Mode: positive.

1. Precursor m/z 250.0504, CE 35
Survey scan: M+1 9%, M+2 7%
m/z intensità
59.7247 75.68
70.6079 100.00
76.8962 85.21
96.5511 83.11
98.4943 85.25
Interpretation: Composition C7H17KNO4S+; not identified further. This ion alone may not settle the call. Much of the strong signal is not assigned to this ion. It comes off at 1098 s.

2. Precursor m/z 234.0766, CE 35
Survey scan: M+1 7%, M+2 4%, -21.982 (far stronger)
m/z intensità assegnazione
112.0737 14.67 C4H11NNaO+
144.9930 100.00 C3H6NaO3S+ (C4H11NO lost)
234.0769 28.37 precursor
Interpretation: Ion C7H17NNaO4S+, likely [M+Na]+ of C7H17NO4S; structure open. Class: Organic sulfonic acids and derivatives. Confidence 0.88. It comes off at 1194 s.
Possible structures for C7H17NO4S [M+Na]+ (probability): C[N+](C)(CCO)CCCS(=O)(=O)[O-] 0.33; other 0.67

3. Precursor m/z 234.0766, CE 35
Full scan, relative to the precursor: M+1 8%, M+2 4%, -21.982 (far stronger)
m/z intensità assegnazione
112.0735 20.94 C4H11NNaO+
144.9930 100.00 C3H6NaO3S+ (C4H11NO lost)
234.0772 30.49 precursor
Interpretation: Tentative composition C7H17NNaO4S+. Confidence 0.69. It comes off at 1098 s.
Possible structures for C7H17NO4S [M+Na]+ (probability): C[N+](C)(CCO)CCCS(=O)(=O)[O-] 0.11; other 0.89

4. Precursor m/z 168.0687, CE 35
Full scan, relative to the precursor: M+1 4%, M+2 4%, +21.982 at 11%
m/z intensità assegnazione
69.0746 4.83
79.9589 5.55
123.0115 17.71 C3H7O3S+ (C2H7N lost)
168.0688 100.00 precursor
Interpretation: Tentative composition C5H14NO3S+. Confidence 0.68. It comes off at 1180 s.

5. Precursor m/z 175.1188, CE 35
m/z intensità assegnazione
60.0565 62.89
70.0661 100.00 C4H8N+
88.0225 36.35
116.0712 52.15 C5H10NO2+ (CH5N3 lost)
130.0329 48.80
175.1200 92.97 precursor
Interpretation: [M+H]+ of C6H14N4O2; a weak lead is Arginine, NC(N)=NCCCC(N)C(=O)O or something close to it. Confidence 0.52. It comes off at 1157 s.
Possible structures for C6H14N4O2 [M+H]+ (probability): Arginine, NC(N)=NCCCC(N)C(=O)O 0.34; other 0.66

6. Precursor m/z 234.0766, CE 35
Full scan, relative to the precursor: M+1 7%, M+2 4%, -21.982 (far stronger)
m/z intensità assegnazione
112.0735 17.03 C4H11NNaO+
144.9931 100.00 C3H6NaO3S+ (C4H11NO lost)
163.0038 2.02
234.0768 25.95 precursor
Interpretation: Ion C7H17NNaO4S+, likely [M+Na]+ of C7H17NO4S; structure open. Confidence 0.88. It comes off at 1146 s.
Possible structures for C7H17NO4S [M+Na]+ (probability): C[N+](C)(CCO)CCCS(=O)(=O)[O-] 0.33; other 0.67

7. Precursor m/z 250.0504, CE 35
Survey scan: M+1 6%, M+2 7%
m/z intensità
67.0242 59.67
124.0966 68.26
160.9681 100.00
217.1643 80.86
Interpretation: Composition C7H17KNO4S+; not identified further. This ion alone may not settle the call. Much of the strong signal is not assigned to this ion. It comes off at 1170 s.

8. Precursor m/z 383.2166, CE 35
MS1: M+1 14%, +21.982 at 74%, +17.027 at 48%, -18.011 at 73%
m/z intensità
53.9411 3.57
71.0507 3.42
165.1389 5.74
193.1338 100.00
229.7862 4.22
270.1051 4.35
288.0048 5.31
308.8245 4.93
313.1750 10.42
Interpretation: Fragments with one fitting formula: 165.1389 C10H17N2+. Formula candidates: C19H31N2O6+ (62% of fragment height). It comes off at 1177 s.

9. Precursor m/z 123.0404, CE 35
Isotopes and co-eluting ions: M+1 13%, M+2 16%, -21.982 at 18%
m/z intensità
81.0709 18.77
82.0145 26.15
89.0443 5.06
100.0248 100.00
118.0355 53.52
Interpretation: Reads as magnesium adduct ion (MgC4H7N2O+). Confidence 0.90. It comes off at 1184 s.

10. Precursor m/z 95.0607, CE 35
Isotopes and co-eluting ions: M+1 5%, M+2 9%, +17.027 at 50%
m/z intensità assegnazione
54.0346 1.01 C3H4N+ (C2H3N lost)
67.0551 5.49
68.0502 14.71 C4H6N+ (HCN lost)
71.0040 1.03
95.0608 100.00 precursor
Interpretation: Ion C5H7N2+, likely [M+H]+ of C5H6N2; structure open. Confidence 0.75. It comes off at 1187 s.
Possible structures for C5H6N2 [M+H]+ (probability): 2-methylpyrazine, Cc1cnccn1 0.09; 1-Vinylimidazole, C=Cn1ccnc1 0.07; other 0.84

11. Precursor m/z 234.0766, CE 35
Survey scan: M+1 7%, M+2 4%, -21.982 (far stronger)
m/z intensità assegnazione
112.0737 16.77 C4H11NNaO+
144.9931 100.00 C3H6NaO3S+ (C4H11NO lost)
163.0049 2.39
234.0768 28.17 precursor
Interpretation: Ion C7H17NNaO4S+, likely [M+Na]+ of C7H17NO4S; structure open. Class: Organic sulfonic acids and derivatives. Confidence 0.88. It comes off at 1218 s.
Possible structures for C7H17NO4S [M+Na]+ (probability): C[N+](C)(CCO)CCCS(=O)(=O)[O-] 0.33; other 0.67

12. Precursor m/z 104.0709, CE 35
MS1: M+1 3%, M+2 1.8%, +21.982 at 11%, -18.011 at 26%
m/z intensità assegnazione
58.0659 100.00 C3H8N+ (CH2O2 lost)
86.0610 60.62 C4H8NO+ (H2O lost)
104.0712 60.05 precursor
Interpretation: [M+H]+ of C4H9NO2; a weak lead is 3-aminoisobutanoic acid, CC(CN)C(=O)O or something close to it. Confidence 0.58. It comes off at 1177 s.
Possible structures for C4H9NO2 [M+H]+ (probability): 3-aminoisobutanoic acid, CC(CN)C(=O)O 0.35; other 0.65

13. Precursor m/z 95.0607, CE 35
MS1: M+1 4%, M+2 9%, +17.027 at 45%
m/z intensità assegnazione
54.0346 1.69 C3H4N+ (C2H3N lost)
66.0373 0.84
67.0549 6.20
68.0502 13.72 C4H6N+ (HCN lost)
93.0703 1.36
95.0609 100.00 precursor
Interpretation: Ion C5H7N2+, likely [M+H]+ of C5H6N2; structure open. Confidence 0.75. It comes off at 1140 s.
Possible structures for C5H6N2 [M+H]+ (probability): 2-methylpyrazine, Cc1cnccn1 0.09; 1-Vinylimidazole, C=Cn1ccnc1 0.07; other 0.84

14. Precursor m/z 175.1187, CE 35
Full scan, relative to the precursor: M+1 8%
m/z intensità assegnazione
60.0567 55.37
70.0662 100.00 C4H8N+
88.0224 50.15
98.0746 32.62
106.9632 33.03
116.0709 66.02 C5H10NO2+ (CH5N3 lost)
140.9046 34.94
158.0928 39.92 C6H12N3O2+ (NH3 lost)
175.1203 92.14 precursor
Interpretation: [M+H]+ of C6H14N4O2; a weak lead is Arginine, NC(N)=NCCCC(N)C(=O)O or something close to it. Class: Carboxylic acids and derivatives. Confidence 0.50. It comes off at 1108 s.
Possible structures for C6H14N4O2 [M+H]+ (probability): Arginine, NC(N)=NCCCC(N)C(=O)O 0.33; other 0.67

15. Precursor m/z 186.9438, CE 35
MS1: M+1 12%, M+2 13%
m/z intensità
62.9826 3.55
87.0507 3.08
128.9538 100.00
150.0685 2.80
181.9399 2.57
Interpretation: Reads as inorganic or metal-containing ion. Confidence 0.65. It comes off at 1140 s.

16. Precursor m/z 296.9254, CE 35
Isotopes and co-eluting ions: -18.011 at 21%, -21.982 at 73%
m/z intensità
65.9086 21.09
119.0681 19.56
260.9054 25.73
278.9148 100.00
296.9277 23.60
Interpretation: Reads as inorganic or metal-containing ion. Confidence 0.65. It comes off at 1181 s.

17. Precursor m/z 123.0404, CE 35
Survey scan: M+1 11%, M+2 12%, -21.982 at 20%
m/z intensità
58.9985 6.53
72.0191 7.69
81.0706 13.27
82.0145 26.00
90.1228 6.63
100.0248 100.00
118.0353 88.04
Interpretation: Reads as magnesium adduct ion (MgC4H7N2O+). Confidence 0.92. It comes off at 1136 s.

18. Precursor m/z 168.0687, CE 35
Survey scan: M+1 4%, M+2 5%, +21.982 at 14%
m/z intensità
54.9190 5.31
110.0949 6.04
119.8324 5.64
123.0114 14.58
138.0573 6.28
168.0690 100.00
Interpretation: Tentative composition C5H14NO3S+. Possibly formed in the source. It comes off at 1157 s.

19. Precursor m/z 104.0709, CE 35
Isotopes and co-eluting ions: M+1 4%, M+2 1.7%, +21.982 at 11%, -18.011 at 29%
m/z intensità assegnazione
58.0661 100.00 C3H8N+ (CH2O2 lost)
60.0817 28.63 C3H10N+ (CO2 lost)
62.9299 36.39
86.0604 36.46 C4H8NO+ (H2O lost)
104.0712 59.36 precursor
Interpretation: Ion C4H10NO2+, likely [M+H]+ of C4H9NO2; structure open. Confidence 0.81. It comes off at 1129 s.

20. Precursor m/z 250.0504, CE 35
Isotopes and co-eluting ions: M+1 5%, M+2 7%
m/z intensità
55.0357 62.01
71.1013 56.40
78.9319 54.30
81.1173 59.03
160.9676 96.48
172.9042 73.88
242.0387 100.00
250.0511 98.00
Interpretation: Composition C7H17KNO4S+; not identified further. This ion alone may not settle the call. Much of the strong signal is not assigned to this ion. It comes off at 1146 s.

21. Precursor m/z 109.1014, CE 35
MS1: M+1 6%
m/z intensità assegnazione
67.0549 100.00 C5H7+ (C3H6 lost)
81.0706 33.91 C6H9+ (C2H4 lost)
90.9038 11.38
109.1016 88.09 precursor
Interpretation: Ion C8H13+, likely [M+H-H2O]+ of C8H14O; structure open. This scan alone may not settle the call. Confidence 0.74. It comes off at 1174 s.
Possible structures for C8H14O [M+H-H2O]+ (probability): Cyclooctanone, O=C1CCCCCCC1 0.09; other 0.91

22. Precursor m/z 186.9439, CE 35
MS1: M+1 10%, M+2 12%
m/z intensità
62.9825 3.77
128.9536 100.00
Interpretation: Reads as inorganic or metal-containing ion. Confidence 0.80. It comes off at 1198 s.

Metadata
Species: Homo sapiens
MS platform: Thermo Q Exactive Orbitrap
Material: primary NK cells from blood
Treatment: IL-2 and IL-15 stimulation
Time: day 3
Study: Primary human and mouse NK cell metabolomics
